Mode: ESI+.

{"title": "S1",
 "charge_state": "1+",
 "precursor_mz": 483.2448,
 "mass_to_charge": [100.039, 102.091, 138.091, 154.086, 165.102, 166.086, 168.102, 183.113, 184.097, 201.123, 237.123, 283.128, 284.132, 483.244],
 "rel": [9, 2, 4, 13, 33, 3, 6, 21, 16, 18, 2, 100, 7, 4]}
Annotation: Best ion formula, uncertain: C22H35N4O8+. Observed at 3.4 min.
Peak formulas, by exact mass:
483.244: precursor
283.128: C13H19N2O5+
184.097: C9H14NO3+
183.113: C9H15N2O2+
168.102: C9H14NO2+
165.102: C9H13N2O+
154.086: C8H12NO2+
100.039: C4H6NO2+

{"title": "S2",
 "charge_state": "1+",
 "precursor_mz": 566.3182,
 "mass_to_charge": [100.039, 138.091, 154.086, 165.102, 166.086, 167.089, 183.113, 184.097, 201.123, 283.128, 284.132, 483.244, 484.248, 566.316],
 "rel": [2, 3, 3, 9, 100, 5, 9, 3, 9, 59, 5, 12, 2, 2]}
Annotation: Best ion formula, uncertain: C27H44N5O8+. This ion alone may not settle the call. Observed at 3.4 min.
Peak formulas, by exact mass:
566.316: precursor
483.244: C22H35N4O8+ loss of C5H9N
283.128: C13H19N2O5+
183.113: C9H15N2O2+
166.086: C9H12NO2+
165.102: C9H13N2O+

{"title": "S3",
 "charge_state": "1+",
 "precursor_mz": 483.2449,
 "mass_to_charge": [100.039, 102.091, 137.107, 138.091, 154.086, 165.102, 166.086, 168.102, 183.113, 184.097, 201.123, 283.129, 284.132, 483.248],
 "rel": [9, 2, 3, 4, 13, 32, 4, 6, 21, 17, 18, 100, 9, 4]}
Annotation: Best ion formula, uncertain: C22H35N4O8+. Observed at 3.5 min.
Peak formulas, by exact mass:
483.248: precursor
283.129: C13H19N2O5+
184.097: C9H14NO3+
183.113: C9H15N2O2+
168.102: C9H14NO2+
166.086: C9H12NO2+
165.102: C9H13N2O+
154.086: C8H12NO2+
138.091: C8H12NO+
100.039: C4H6NO2+

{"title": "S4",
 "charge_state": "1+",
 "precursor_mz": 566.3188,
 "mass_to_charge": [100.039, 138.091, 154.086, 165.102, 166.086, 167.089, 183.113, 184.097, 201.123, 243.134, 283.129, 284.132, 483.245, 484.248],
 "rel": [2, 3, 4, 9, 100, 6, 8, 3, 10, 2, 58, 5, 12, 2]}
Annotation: Fragments with one fitting formula: 166.086 C9H12NO2+, 165.102 C9H13N2O+. Candidate ion formulas, none certain: C27H44N5O8+, score 0.14. Observed at 3.5 min.

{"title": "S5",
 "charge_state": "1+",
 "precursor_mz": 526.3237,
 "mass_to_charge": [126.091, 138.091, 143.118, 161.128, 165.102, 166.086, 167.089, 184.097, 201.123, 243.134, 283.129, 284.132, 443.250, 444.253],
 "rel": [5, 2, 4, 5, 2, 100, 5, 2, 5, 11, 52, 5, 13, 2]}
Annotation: Likely formula C25H43N5O7 ([M+H]+, ion C25H44N5O7+). Observed at 3.5 min.
Peak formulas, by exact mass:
443.250: C20H35N4O7+ loss of C5H9N
283.129: C13H19N2O5+
243.134: C11H19N2O4+
166.086: C9H12NO2+
161.128: C7H17N2O2+
126.091: C7H12NO+

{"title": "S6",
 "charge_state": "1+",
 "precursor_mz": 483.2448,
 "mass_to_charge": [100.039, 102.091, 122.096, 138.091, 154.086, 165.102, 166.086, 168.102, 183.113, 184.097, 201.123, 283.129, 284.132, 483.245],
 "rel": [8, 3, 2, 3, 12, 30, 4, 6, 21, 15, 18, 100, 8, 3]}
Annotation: Best ion formula, uncertain: C22H35N4O8+. Observed at 3.6 min.
Peak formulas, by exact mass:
483.245: precursor
283.129: C13H19N2O5+
184.097: C9H14NO3+
183.113: C9H15N2O2+
168.102: C9H14NO2+
165.102: C9H13N2O+
154.086: C8H12NO2+
100.039: C4H6NO2+

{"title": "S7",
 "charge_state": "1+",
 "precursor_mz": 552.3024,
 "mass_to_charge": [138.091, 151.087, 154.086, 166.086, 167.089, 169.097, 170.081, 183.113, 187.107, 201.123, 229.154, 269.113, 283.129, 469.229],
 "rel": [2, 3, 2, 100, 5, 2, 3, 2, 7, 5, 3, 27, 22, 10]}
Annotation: Best ion formula, uncertain: C26H42N5O8+. This ion alone may not settle the call. Observed at 3.6 min.
Peak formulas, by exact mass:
469.229: C21H33N4O8+ loss of C5H9N
283.129: C13H19N2O5+
269.113: C12H17N2O5+
187.107: C8H15N2O3+
166.086: C9H12NO2+

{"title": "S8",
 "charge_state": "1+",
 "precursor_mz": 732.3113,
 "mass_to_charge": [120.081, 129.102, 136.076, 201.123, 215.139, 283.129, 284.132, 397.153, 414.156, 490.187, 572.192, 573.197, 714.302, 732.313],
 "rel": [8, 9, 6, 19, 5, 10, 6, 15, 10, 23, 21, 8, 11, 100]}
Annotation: Candidate ion formulas, none certain: C38H41F3N7O5+, score 0.75; C39H46N3O11+, score 0.23. Top candidate: [M+H]+ of C38H40F3N7O5. Under C38H41F3N7O5+: assigned ions: 714.302 C38H39F3N7O4+, 215.139 C10H19N2O3+, 136.076 C8H10NO+, 129.102 C6H13N2O+, 120.081 C8H10N+. Observed at 3.6 min.

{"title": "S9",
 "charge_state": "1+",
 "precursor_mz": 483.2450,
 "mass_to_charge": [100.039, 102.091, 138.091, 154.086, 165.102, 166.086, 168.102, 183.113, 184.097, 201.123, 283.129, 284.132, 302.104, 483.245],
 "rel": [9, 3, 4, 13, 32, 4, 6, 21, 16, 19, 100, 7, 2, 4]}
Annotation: Best ion formula, uncertain: C22H35N4O8+. Observed at 3.7 min.
Peak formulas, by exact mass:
483.245: precursor
283.129: C13H19N2O5+
184.097: C9H14NO3+
183.113: C9H15N2O2+
168.102: C9H14NO2+
166.086: C9H12NO2+
165.102: C9H13N2O+
154.086: C8H12NO2+
138.091: C8H12NO+
100.039: C4H6NO2+

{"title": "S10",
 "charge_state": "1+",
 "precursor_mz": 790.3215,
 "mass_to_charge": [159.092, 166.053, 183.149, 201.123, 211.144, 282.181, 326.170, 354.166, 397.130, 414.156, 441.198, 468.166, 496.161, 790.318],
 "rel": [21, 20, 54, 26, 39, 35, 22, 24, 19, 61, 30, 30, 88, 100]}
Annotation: Fragments with one fitting formula: 159.092 C10H11N2+. Often a marker: 159.092 (tryptophan immonium); isomers are possible. Observed at 3.8 min.

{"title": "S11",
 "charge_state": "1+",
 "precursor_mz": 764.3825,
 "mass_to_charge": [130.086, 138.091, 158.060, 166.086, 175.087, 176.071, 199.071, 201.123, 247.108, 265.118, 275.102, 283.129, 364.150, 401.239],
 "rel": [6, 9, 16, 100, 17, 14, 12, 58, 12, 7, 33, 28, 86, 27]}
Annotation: Fragments with one fitting formula: 166.086 C9H12NO2+, 138.091 C8H12NO+, 130.086 C6H12NO2+. Observed at 3.8 min.

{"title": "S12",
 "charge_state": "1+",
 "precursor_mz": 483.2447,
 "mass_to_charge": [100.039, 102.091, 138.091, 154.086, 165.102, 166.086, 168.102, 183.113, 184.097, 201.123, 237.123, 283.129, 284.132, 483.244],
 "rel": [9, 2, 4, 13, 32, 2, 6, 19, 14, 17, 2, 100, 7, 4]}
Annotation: Best ion formula, uncertain: C22H35N4O8+. Observed at 3.8 min.
Peak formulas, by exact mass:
483.244: precursor
283.129: C13H19N2O5+
184.097: C9H14NO3+
183.113: C9H15N2O2+
168.102: C9H14NO2+
165.102: C9H13N2O+
154.086: C8H12NO2+
100.039: C4H6NO2+

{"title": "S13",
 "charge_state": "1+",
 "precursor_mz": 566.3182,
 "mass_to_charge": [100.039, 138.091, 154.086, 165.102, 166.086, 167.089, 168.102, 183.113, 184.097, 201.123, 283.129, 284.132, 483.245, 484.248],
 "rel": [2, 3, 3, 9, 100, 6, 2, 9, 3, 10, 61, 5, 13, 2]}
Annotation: Likely formula C27H40N4O8 ([M+NH4]+, ion C27H44N5O8+). This scan alone may not settle the call. Observed at 3.8 min.
Peak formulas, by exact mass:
483.245: C22H35N4O8+ loss of C5H9N
283.129: C13H19N2O5+
183.113: C9H15N2O2+
166.086: C9H12NO2+
165.102: C9H13N2O+

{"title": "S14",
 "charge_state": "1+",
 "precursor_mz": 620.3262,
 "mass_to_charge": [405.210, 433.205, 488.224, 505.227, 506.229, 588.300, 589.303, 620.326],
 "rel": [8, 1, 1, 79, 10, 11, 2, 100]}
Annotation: Losses from the precursor: CH4O to 588.300. Candidate ion formulas, none certain: C29H50NO13+, score 0.21. Observed at 3.8 min.

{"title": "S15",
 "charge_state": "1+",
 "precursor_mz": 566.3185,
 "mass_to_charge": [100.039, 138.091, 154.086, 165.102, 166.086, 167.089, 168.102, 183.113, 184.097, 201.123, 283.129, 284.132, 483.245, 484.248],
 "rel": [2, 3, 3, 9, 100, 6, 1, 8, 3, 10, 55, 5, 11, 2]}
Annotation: Likely formula C27H40N4O8 ([M+NH4]+, ion C27H44N5O8+). This scan alone may not settle the call. Observed at 3.9 min.
Peak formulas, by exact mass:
483.245: C22H35N4O8+ loss of C5H9N
283.129: C13H19N2O5+
183.113: C9H15N2O2+
166.086: C9H12NO2+
165.102: C9H13N2O+

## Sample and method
Source: Streptomyces sp.
Acquired on: Q Exactive
Sample metadata: time: 14 days; material: culture extract; method: C18 reversed phase, positive mode DDA, Q Exactive; extract: methanol; medium: ISP-2 agar
Study: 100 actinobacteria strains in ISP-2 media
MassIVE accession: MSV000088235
